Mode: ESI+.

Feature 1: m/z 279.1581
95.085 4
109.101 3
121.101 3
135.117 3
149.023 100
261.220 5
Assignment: Tentatively Dibutyl phthalate, CCCCOC(=O)c1ccccc1C(=O)OCCCC or a related isomer (C16H22O4, [M+H]+). Class: Benzene and substituted derivatives. It comes off at 4.0 min.
Structure candidates for C16H22O4 [M+H]+, most likely first: Dibutyl phthalate, CCCCOC(=O)c1ccccc1C(=O)OCCCC (0.51); Diisobutyl phthalate, CC(C)COC(=O)c1ccccc1C(=O)OCC(C)C (0.07); MEHP, CCCCC(CC)COC(=O)c1ccccc1C(=O)O (0.05); other (0.37)

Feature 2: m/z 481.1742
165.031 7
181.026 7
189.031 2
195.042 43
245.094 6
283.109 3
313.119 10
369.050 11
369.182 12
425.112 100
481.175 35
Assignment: Ranked ion formulas (unconfirmed): C20H35O9P2+, score 0.17. Losses from the precursor: C4H8 to 425.112. It comes off at 5.2 min.

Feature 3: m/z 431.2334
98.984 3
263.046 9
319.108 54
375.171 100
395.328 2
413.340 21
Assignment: Ranked ion formulas (unconfirmed): C25H36O4P+, score 0.30. Losses from the precursor: C4H8 to 375.171. It comes off at 5.4 min.

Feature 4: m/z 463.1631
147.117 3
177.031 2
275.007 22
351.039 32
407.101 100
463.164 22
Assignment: Ranked ion formulas (unconfirmed): C20H33O8P2+, score 0.43. Losses from the precursor: C4H8 to 407.101. It comes off at 4.4 min.

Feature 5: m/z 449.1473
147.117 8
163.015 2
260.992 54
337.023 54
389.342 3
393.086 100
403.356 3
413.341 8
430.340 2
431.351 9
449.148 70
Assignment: Ranked ion formulas (unconfirmed): C20H25N4O6S+, score 0.38; C19H31O8P2+, score 0.34; C24H27NaO5P+, score 0.17. Losses from the precursor: C4H8 to 393.086. Low-mass fragments fit 147.117 C11H15+. It comes off at 5.0 min.

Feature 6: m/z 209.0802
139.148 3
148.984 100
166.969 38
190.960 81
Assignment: Tentative composition C11H13O4+. This scan alone may not settle the call. Some main peaks are unassigned, so the spectrum may be mixed. It comes off at 5.0 min.

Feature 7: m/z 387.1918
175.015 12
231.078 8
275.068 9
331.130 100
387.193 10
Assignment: Tentative composition C21H32KO4+. This ion alone may not settle the call. It comes off at 4.5 min.

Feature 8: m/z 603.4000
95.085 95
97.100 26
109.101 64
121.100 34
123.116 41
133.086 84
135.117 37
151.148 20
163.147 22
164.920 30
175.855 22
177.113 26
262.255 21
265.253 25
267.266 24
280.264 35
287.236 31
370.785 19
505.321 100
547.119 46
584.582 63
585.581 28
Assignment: Low-mass fragments fit 133.086 C6H13O3+, 121.100 C9H13+, 109.101 C8H13+, 97.100 C7H13+, 95.085 C7H11+. Commonly read as 133.086 (polyethylene glycol unit), though other structures fit. It comes off at 5.0 min.

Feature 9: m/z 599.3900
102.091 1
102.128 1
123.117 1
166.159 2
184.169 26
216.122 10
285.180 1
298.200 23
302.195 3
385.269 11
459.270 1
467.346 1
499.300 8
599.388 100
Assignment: Ranked ion formulas (unconfirmed): C31H55N2O9+, score 0.09. Low-mass fragments fit 166.159 C11H20N+, 123.117 C9H15+. It comes off at 4.6 min.

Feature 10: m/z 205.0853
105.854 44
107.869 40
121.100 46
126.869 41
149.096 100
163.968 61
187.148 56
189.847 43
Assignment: Tentative composition C12H13O3+. It comes off at 4.3 min.

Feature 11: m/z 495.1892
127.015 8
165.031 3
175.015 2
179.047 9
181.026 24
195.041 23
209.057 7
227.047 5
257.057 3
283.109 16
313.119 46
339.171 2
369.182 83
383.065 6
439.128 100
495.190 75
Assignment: Ranked ion formulas (unconfirmed): C21H37O9P2+, score 0.83. The first would be C21H36O9P2 as [M+H]+. Losses from the precursor: C4H8 to 439.128. It comes off at 4.3 min.

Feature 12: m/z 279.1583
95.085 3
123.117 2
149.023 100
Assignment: Ion C16H23O4+, likely [M+H]+ of C16H22O4; structure open. Class: Benzene and substituted derivatives. It comes off at 5.1 min.
Structure candidates for C16H22O4 [M+H]+, most likely first: Dibutyl phthalate, CCCCOC(=O)c1ccccc1C(=O)OCCCC (0.30); Diisobutyl phthalate, CC(C)COC(=O)c1ccccc1C(=O)OCC(C)C (0.07); Octyl hydrogen phthalate, CCCCCCCCOC(=O)c1ccccc1C(=O)O (0.07); other (0.56)

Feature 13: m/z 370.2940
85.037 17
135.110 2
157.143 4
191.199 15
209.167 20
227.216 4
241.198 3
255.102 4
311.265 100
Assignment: Tentative composition C21H40NO4+. This scan alone may not settle the call. Some main peaks are unassigned, so the spectrum may be mixed. It comes off at 5.1 min.

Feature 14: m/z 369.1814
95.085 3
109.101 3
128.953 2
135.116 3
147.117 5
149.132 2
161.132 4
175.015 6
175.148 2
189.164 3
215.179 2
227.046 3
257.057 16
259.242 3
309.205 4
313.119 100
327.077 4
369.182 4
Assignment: Ranked ion formulas (unconfirmed): C19H30O5P+, score 0.41. Losses from the precursor: C4H8 to 313.119. It comes off at 4.8 min.

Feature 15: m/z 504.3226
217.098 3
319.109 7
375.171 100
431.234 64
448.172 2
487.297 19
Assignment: Tentative composition C29H47NO4P+. It comes off at 5.2 min.
Structure candidates for C29H43O4P [M+NH4]+, most likely first: CC(C)(C)c1cc2c(c(C(C)(C)C)c1)OP(=O)(O)Oc1c(cc(C(C)(C)C)cc1C(C)(C)C)C2 (0.47); other (0.53)

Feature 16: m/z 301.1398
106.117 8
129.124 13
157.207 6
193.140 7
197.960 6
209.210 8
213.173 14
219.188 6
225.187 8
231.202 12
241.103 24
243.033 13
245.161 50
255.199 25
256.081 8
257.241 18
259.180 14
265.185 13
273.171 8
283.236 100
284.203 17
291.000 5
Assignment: The ion is C16H22NaO4+. This ion alone may not settle the call. It comes off at 5.0 min.

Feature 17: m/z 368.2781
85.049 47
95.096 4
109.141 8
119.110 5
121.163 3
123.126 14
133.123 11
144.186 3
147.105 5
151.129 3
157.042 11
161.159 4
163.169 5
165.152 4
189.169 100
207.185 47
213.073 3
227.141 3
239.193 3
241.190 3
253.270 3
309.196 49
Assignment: Tentative composition C21H38NO4+. This scan alone may not settle the call. It comes off at 4.0 min.

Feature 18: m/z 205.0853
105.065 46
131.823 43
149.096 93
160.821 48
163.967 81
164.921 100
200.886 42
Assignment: Tentative composition C12H13O3+. This scan alone may not settle the call. It comes off at 4.9 min.

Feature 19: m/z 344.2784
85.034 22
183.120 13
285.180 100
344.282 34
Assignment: Tentative composition C19H38NO4+. Some main peaks are unassigned, so the spectrum may be mixed. It comes off at 4.4 min.

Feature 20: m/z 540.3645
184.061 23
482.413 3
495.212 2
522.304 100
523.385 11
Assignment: The ion is C26H55NO8P+. This scan alone may not settle the call. Some main peaks are unassigned, so the spectrum may be mixed. It comes off at 4.7 min.

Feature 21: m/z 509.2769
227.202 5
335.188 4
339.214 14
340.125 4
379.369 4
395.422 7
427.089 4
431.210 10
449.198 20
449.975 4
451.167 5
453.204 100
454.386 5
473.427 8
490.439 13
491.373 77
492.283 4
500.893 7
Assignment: The ion is C29H43NaO4P+. This ion alone may not settle the call. It comes off at 5.4 min.

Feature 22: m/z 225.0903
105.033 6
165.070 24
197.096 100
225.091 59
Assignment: [M+H-H2O]+ of C15H14O3; best candidate, uncertain: methyl 2-hydroxy-2,2-diphenylacetate, COC(=O)C(O)(c1ccccc1)c1ccccc1. It comes off at 4.2 min.
Structure candidates for C15H14O3 [M+H-H2O]+, most likely first: methyl 2-hydroxy-2,2-diphenylacetate, COC(=O)C(O)(c1ccccc1)c1ccccc1 (0.69); other (0.31)

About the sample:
Source: Homo sapiens
Instrument: LTQ Velos ETD
Method: LC-MS/MS lipidomics, positive mode
Material: blood plasma
Clinical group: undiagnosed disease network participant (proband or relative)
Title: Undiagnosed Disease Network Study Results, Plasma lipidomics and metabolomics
